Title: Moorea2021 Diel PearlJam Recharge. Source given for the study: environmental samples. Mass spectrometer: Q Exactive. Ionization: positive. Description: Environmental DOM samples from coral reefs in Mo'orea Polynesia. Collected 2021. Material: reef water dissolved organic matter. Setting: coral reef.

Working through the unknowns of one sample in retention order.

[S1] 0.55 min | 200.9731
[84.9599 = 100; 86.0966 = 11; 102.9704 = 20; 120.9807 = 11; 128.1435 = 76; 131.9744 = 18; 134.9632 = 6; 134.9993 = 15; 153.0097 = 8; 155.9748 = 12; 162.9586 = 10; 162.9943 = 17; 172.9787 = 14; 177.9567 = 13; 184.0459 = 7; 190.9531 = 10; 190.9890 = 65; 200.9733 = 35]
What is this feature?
Probably not a sample metabolite as such: calcium adduct ion, CaC8H3NO3+. (p = 0.93)

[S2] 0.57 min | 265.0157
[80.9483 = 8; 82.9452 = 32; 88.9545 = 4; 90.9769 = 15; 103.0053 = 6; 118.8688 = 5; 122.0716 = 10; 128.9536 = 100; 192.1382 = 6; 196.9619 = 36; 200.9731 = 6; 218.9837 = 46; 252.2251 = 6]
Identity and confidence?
Reads as inorganic or metal-containing ion. (p = 0.80)

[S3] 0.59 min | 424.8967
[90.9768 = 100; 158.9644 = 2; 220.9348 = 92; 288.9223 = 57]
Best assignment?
Reads as inorganic or metal-containing ion. A better scan would help confirm this. (p = 0.78)

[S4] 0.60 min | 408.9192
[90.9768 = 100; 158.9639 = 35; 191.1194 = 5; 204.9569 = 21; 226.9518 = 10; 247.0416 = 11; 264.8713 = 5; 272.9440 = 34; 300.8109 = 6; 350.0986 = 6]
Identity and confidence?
Reads as inorganic or metal-containing ion. (p = 0.80)

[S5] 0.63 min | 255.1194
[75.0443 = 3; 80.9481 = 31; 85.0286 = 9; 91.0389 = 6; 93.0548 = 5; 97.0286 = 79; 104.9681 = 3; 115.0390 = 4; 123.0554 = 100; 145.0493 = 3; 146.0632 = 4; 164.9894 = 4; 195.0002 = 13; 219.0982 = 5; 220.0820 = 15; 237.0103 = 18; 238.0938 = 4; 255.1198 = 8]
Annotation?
Precursor loses H2O + NH3 to 220.0820. Low-mass fragments fit 91.0389 C3H7O3+, 85.0286 C4H5O2+. No confident formula. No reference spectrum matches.

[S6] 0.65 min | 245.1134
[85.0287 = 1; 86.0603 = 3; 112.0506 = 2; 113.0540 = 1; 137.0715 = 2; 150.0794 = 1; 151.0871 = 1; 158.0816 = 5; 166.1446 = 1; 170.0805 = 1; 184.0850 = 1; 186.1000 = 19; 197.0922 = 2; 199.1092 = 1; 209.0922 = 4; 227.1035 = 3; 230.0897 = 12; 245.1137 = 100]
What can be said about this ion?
Precursor loses H2O to 227.1035, 2 H2O to 209.0922. Likely Palythine, COC1=C(NCC(=O)O)CC(O)(CO)CC1=N (C10H16N2O5, [M+H]+). Likely class: Carboxylic acids and derivatives. (p = 0.77).
Candidates for C10H16N2O5 [M+H]+, with the chance of each: Palythine, COC1=C(NCC(=O)O)CC(O)(CO)CC1=N, p=0.77 | other, p=0.23

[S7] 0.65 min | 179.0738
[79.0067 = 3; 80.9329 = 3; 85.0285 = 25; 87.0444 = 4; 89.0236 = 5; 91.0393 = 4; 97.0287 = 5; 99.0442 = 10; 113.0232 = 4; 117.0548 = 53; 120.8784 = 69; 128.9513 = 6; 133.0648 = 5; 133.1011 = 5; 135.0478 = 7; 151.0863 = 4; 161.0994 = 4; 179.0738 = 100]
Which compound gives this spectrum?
Ion formula C7H15O3S+; adduct and structure open. (p = 0.95).
Candidates for C7H15O3S [M]+, with the chance of each: C[S+](C)CCC(=O)OCCO (in silico), p=0.14 | C[S+](C)CC1OCC(O)C1O, p=0.06 | other, p=0.80

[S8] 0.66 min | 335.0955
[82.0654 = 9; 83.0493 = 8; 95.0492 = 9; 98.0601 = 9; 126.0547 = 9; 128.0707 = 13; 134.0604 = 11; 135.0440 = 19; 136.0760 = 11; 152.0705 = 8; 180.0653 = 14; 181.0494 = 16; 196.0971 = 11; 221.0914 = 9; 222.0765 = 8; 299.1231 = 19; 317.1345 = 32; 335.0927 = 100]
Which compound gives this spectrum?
Low-mass fragments fit 152.0705 C8H10NO2+, 128.0707 C6H10NO2+, 98.0601 C5H8NO+, 95.0492 C6H7O+, 82.0654 C5H8N+. No confident formula. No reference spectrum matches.

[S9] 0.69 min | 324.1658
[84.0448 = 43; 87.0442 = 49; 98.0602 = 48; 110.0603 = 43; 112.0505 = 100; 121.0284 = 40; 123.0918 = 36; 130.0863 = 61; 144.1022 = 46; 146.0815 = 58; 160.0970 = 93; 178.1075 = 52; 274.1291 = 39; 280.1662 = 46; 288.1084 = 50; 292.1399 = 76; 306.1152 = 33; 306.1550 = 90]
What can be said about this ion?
Precursor loses H2O to 306.1550, CH4O to 292.1399, C6H10O4 to 178.1075, C6H12O6 to 144.1022. Ion C13H26NO8+, likely [M+H]+ of C13H25NO8; structure open. (p = 0.93)

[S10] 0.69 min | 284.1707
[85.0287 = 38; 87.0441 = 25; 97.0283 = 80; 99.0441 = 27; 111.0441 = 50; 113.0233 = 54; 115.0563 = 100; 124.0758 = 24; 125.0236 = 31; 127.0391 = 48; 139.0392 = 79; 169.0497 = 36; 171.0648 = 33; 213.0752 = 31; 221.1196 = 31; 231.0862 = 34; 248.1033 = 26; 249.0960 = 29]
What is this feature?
No confident formula. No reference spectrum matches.

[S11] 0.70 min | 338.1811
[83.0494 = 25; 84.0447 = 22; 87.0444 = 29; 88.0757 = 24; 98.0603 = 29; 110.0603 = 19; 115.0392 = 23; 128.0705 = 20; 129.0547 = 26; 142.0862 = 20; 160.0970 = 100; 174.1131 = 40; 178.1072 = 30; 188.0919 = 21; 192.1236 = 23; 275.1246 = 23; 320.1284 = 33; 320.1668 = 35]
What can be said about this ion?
Precursor loses C6H10O4 to 192.1236. Tentative composition C14H28NO8+. (p = 0.67)

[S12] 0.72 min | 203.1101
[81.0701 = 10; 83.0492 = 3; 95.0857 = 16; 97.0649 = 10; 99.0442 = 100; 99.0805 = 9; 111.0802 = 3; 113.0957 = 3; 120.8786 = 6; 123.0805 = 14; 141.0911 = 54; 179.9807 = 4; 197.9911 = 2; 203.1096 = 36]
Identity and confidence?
Tentative composition C10H19O2S+. (p = 0.82)

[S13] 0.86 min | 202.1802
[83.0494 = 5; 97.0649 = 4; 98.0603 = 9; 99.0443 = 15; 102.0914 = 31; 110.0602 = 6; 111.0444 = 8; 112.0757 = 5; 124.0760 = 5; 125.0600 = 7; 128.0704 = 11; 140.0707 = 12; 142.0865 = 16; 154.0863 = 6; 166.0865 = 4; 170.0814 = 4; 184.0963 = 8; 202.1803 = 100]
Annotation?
Tentatively 4-Hydroxy-1-(2-hydroxyethyl)-2,2,6,6-tetramethylpiperidine, CC1(C)CC(O)CC(C)(C)N1CCO or a related isomer (C11H23NO2, [M+H]+).

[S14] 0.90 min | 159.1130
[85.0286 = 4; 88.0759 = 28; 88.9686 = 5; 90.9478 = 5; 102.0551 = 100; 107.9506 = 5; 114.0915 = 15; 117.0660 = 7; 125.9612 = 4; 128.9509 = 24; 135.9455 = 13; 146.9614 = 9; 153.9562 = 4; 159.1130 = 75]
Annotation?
Precursor loses CH3NO to 114.0915. Tentative composition C7H15N2O2+. (p = 0.77).
Candidates for C7H14N2O2 [M+H]+, with the chance of each: 2-amino-4-(prop-2-enylamino)butanoic acid, C=CCNCCC(N)C(=O)O, p=0.10 | other, p=0.90

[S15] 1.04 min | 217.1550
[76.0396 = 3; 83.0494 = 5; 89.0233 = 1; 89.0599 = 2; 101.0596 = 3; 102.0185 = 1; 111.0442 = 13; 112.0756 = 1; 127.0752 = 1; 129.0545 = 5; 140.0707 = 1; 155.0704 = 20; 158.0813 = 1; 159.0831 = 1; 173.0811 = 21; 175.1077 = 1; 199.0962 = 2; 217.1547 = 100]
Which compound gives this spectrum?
Low-mass fragments fit 129.0545 C6H9O3+, 101.0596 C5H9O2+, 89.0599 C4H9O2+, 83.0494 C5H7O+, 76.0396 C2H6NO2+. No confident formula. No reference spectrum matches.
